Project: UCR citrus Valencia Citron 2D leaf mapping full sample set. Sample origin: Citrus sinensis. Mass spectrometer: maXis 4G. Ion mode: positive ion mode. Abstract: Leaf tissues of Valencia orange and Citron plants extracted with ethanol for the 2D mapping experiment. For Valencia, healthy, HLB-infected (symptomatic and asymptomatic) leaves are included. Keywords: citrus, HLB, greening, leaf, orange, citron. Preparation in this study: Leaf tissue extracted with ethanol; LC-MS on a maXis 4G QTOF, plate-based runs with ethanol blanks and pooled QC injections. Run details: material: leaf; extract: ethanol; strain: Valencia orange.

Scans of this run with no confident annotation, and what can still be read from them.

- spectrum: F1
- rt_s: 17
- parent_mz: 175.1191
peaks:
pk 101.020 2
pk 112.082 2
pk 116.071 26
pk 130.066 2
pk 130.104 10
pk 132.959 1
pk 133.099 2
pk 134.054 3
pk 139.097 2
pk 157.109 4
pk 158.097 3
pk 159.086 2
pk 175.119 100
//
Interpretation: Tentatively Arginine, NC(N)=NCCCC(N)C(=O)O or a related isomer (C6H14N4O2, [M+H]+). Class: Carboxylic acids and derivatives. Confidence 0.56.
Ranked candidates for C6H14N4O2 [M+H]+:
  Arginine, NC(N)=NCCCC(N)C(=O)O, p=34%
  3-amino-5-(diaminomethylideneamino)pentanoic acid, N=C(N)NCCC(N)CC(=O)O, p=6%
  methyl 2-amino-4-(diaminomethylideneamino)butanoate, COC(=O)C(N)CCN=C(N)N (in silico), p=4%
  other, p=56%
Assigned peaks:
  116.071 C5H10NO2+ (CH5N3 lost)
  139.097 C6H11N4+ (2 H2O lost)
  157.109 C6H13N4O+ (H2O lost)
  175.119 C6H15N4O2+ (precursor)

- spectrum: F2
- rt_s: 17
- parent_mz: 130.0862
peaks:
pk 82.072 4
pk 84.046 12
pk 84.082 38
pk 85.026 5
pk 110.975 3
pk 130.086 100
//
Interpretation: Likely formula C6H11NO2 ([M+H]+, ion C6H12NO2+). A better scan would help confirm this. Confidence 0.85.
Ranked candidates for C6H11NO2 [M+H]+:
  Pipecolic acid, O=C(O)C1CCCCN1, p=9%
  N-Methyl-L-proline, CN1CCCC1C(=O)O, p=4%
  other, p=87%
Assigned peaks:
  84.082 C5H10N+ (CH2O2 lost)
  130.086 C6H12NO2+ (precursor)

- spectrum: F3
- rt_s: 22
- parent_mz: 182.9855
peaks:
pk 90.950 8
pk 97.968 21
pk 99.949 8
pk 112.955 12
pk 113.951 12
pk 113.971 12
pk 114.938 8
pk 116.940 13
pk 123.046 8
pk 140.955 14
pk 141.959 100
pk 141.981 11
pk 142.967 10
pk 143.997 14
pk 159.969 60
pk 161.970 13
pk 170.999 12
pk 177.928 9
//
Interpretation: Reads as inorganic or metal-containing ion. A better scan would help confirm this. Confidence 0.78.

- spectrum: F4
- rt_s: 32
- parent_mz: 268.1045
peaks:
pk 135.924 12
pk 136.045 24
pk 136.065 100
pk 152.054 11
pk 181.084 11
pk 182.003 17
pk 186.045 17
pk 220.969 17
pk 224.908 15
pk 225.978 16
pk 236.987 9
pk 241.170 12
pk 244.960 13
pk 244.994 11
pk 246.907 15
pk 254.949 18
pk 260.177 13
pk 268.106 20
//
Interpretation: Composition C10H14N5O4+; not identified further. A better scan would help confirm this. Much of the strong signal is not assigned to this ion.

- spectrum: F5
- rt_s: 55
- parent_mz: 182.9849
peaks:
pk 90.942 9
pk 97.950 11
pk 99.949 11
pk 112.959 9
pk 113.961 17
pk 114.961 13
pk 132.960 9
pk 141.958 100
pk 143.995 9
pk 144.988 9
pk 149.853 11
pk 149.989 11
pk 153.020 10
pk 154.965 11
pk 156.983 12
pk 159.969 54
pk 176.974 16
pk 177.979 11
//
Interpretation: Reads as inorganic or metal-containing ion. A better scan would help confirm this. Confidence 0.78.

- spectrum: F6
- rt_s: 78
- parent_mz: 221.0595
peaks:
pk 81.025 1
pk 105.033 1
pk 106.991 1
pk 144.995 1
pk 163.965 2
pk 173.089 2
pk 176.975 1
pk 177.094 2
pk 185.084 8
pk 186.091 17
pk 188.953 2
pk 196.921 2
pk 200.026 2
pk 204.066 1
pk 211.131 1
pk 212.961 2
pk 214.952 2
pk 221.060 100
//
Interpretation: Likely formula C10H9ClN4 ([M+H]+, ion C10H10ClN4+). A better scan would help confirm this. Confidence 0.91.

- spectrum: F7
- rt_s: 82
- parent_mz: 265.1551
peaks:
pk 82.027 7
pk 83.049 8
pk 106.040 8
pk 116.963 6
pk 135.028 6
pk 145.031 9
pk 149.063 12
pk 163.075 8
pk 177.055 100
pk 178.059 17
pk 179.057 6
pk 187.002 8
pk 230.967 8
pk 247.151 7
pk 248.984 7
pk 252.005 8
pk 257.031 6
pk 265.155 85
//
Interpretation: Tentatively Feruloylputrescine, COc1cc(C=CC(=O)NCCCCN)ccc1O or a related isomer (C14H20N2O3, [M+H]+). Confidence 0.56.
Ranked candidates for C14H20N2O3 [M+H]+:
  Feruloylputrescine, COc1cc(C=CC(=O)NCCCCN)ccc1O, p=45%
  COc1ccc(C=CC(=O)NCCCCN)cc1O, p=6%
  other, p=49%
Assigned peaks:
  83.049 C5H7O+ (C9H14N2O2 lost)
  163.075 C10H11O2+ (C4H10N2O lost)
  177.055 C10H9O3+ (C4H12N2 lost)
  265.155 C14H21N2O3+ (precursor)

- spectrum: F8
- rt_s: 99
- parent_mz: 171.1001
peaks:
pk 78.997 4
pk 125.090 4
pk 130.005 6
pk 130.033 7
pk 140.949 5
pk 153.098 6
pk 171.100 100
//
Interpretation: Tentative composition C9H15O3+. A better scan would help confirm this.

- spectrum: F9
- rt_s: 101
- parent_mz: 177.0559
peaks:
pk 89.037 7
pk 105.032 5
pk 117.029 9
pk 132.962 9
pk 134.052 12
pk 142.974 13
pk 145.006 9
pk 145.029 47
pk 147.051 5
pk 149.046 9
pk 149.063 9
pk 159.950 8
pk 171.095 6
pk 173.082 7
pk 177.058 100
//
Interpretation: Mass differences fit CH4O to 145.029. Tentative formulas, best first: C10H9O3+ 0.36. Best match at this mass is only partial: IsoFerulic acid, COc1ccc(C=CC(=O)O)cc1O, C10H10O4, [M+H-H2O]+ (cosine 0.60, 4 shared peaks).

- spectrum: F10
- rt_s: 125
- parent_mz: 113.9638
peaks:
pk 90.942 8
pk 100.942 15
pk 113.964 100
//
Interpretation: Reads as iron adduct ion (FeC2H4NO+). A better scan would help confirm this. Confidence 0.94.

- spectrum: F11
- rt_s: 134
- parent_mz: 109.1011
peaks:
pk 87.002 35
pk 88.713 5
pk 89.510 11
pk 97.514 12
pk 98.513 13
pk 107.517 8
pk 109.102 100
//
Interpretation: Tentative composition C8H13+. A better scan would help confirm this.

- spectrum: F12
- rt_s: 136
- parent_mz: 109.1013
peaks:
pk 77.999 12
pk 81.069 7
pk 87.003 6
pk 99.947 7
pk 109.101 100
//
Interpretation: Tentative composition C8H13+.

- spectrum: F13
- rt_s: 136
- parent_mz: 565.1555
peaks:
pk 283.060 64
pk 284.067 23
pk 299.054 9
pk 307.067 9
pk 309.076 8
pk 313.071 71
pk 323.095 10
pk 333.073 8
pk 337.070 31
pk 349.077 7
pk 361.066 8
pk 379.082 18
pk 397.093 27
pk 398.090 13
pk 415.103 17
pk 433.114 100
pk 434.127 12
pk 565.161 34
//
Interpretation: Tentatively O=c1cc(-c2ccc(O)cc2)oc2c(C3OC(CO)C(O)C(O)C3OC3OC(CO)C(O)C3O)c(O)cc(O)c12 or a related isomer (C26H28O14, [M+H]+). Confidence 0.52.
Ranked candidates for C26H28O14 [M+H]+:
  Isovitexin 2''-O-arabinoside, O=c1cc(-c2ccc(O)cc2)oc2cc(O)c(C3OC(CO)C(O)C(O)C3OC3OCC(O)C(O)C3O)c(O)c12, p=10%
  O=c1cc(-c2ccc(O)cc2)oc2c(C3OC(CO)C(O)C(O)C3OC3OCC(O)C(O)C3O)c(O)cc(O)c12, p=6%
  O=c1cc(-c2ccc(O)cc2)oc2c(C3OC(CO)C(O)C(O)C3OC3OC(CO)C(O)C3O)c(O)cc(O)c12, p=4%
  other, p=80%
Assigned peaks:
  283.060 C16H11O5+
  299.054 C16H11O6+
  307.067 C11H15O10+
  309.076 C18H13O5+
  313.071 C17H13O6+
  323.095 C12H19O10+
  337.070 C19H13O6+
  349.077 C13H17O11+
  433.114 C21H21O10+ (C5H8O4 lost)

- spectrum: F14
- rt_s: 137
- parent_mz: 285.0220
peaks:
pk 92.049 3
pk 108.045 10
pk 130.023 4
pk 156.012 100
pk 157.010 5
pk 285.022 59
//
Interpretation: Likely Sulfachloropyridazine, Nc1ccc(S(=O)(=O)Nc2ccc(Cl)nn2)cc1 (C10H9ClN4O2S, [M+H]+). Confidence 0.87.
Ranked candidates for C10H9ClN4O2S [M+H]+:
  Sulfachloropyridazine, Nc1ccc(S(=O)(=O)Nc2ccc(Cl)nn2)cc1, p=87%
  Sulfaclozine, Nc1ccc(S(=O)(=O)Nc2cncc(Cl)n2)cc1, p=4%
  other, p=9%
Assigned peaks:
  108.045 C6H6NO+ (C4H4ClN3OS lost)
  156.012 C6H6NO2S+ (*S(=O)(=O)c1ccc(N)cc1)
  285.022 C10H10ClN4O2S+ (precursor)

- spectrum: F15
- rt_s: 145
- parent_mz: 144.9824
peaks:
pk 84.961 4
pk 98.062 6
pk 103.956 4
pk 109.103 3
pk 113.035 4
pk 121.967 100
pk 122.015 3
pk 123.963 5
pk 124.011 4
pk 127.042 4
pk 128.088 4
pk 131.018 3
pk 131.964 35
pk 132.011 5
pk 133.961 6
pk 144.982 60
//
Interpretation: Reads as inorganic or metal-containing ion. Confidence 0.80.

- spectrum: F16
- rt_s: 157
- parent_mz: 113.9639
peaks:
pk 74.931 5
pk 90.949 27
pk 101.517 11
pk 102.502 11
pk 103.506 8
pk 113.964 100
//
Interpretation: Reads as iron adduct ion (FeC2H4NO+). A better scan would help confirm this. Confidence 0.93.

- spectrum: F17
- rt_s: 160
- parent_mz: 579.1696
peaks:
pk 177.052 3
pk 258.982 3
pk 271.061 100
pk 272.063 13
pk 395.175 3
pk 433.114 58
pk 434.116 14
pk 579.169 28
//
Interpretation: Tentatively Isorhoifolin, CC1OC(OCC2OC(Oc3cc(O)c4c(=O)cc(-c5ccc(O)cc5)oc4c3)C(O)C(O)C2O)C(O)C(O)C1O or a related isomer (C27H30O14, [M+H]+). Confidence 0.66.
Ranked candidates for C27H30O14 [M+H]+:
  Isorhoifolin, CC1OC(OCC2OC(Oc3cc(O)c4c(=O)cc(-c5ccc(O)cc5)oc4c3)C(O)C(O)C2O)C(O)C(O)C1O, p=66%
  other, p=34%
Assigned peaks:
  271.061 C15H11O5+
  433.114 C21H21O10+ (C6H10O4 lost)
  579.169 C27H31O14+ (precursor)

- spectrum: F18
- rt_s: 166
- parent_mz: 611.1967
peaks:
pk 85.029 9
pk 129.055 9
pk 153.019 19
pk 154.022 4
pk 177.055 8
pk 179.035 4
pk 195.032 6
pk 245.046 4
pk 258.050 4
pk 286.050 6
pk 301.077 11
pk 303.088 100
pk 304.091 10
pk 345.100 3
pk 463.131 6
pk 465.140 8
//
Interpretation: Composition C28H35O15+; not identified further. A better scan would help confirm this.

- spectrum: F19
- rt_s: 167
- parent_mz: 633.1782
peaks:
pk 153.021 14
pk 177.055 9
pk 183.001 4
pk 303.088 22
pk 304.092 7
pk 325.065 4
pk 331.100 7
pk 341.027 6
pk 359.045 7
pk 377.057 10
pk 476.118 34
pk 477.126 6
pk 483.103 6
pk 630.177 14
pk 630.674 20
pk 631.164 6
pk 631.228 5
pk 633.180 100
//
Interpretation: [M+Na]+ of C28H34O15; probably COc1cc(C2CC(=O)c3c(O)cc(OC4OC(CO)C(O)C(O)C4OC4OC(C)C(O)C(O)C4O)cc3O2)ccc1O or a near isomer. Confidence 0.78.
Ranked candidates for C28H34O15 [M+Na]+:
  Hesperidin, COc1ccc(C2CC(=O)c3c(O)cc(OC4OC(COC5OC(C)C(O)C(O)C5O)C(O)C(O)C4O)cc3O2)cc1O, p=30%
  Neohesperidin, COc1ccc(C2CC(=O)c3c(O)cc(OC4OC(CO)C(O)C(O)C4OC4OC(C)C(O)C(O)C4O)cc3O2)cc1O, p=9%
  Clematin, COc1cc(C2CC(=O)c3c(O)cc(OC4OC(COC5OC(C)C(O)C(O)C5O)C(O)C(O)C4O)cc3O2)ccc1O, p=7%
  COc1cc(C2CC(=O)c3c(O)cc(OC4OC(CO)C(O)C(O)C4OC4OC(C)C(O)C(O)C4O)cc3O2)ccc1O, p=5%
  COc1ccc(C=CC(=O)c2c(O)cc(OC3OC(CO)C(O)C(O)C3OC3OC(C)C(O)C(O)C3O)cc2O)cc1O, p=4%
  other, p=45%
Assigned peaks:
  177.055 C10H9O3+
  303.088 C16H15O6+
  377.057 C10H17O15+
  477.126 C19H25O14+ (C9H9NaO lost)
  633.180 C28H34NaO15+ (precursor)

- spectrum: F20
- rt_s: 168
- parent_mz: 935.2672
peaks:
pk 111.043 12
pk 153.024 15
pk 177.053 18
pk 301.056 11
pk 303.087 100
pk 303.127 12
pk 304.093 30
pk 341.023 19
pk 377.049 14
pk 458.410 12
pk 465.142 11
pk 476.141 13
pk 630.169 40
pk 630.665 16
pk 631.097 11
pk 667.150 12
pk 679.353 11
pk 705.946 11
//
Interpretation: Tentative composition C39H51O26+. Confidence 0.82.
Assigned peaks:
  111.043 C6H7O2+
  177.053 C10H9O3+
  301.056 C12H13O9+
  303.087 C16H15O6+
  303.127 C10H23O10+
  377.049 C17H13O10+
  631.097 C21H27O22+

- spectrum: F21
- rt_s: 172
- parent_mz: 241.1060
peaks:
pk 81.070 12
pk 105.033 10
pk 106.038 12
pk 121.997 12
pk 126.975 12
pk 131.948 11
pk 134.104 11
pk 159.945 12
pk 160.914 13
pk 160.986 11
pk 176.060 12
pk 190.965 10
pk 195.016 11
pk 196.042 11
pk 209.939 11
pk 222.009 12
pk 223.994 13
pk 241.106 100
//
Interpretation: Tentative composition C10H18NaO5+. This ion alone may not settle the call.

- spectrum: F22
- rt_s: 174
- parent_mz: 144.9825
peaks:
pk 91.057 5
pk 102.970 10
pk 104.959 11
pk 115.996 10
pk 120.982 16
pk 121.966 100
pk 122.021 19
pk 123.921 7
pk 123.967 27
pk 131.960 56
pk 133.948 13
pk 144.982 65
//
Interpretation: Reads as inorganic or metal-containing ion. Confidence 0.80.

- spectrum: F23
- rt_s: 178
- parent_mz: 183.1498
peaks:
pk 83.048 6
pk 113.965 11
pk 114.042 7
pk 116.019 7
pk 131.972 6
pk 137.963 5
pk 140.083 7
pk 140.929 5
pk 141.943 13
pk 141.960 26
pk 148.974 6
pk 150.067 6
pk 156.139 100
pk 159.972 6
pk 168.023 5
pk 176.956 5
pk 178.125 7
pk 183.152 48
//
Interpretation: Likely formula C10H18N2O ([M+H]+, ion C10H19N2O+). A better scan would help confirm this. Confidence 0.89.
Assigned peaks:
  83.048 C5H7O+ (C5H12N2 lost)
  156.139 C9H18NO+ (HCN lost)

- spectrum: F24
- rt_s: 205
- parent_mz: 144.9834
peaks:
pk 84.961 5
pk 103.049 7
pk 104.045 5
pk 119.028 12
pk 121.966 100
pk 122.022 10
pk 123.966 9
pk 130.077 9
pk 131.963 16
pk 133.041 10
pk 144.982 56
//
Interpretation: Tentative composition C5H2N2NaS+. A better scan would help confirm this. Much of the strong signal is not assigned to this ion.

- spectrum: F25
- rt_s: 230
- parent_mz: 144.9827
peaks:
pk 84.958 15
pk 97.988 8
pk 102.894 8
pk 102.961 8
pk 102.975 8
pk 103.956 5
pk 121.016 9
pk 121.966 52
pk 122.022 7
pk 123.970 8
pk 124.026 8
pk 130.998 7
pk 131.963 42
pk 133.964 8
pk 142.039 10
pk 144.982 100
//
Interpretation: Reads as inorganic or metal-containing ion. Confidence 0.80.
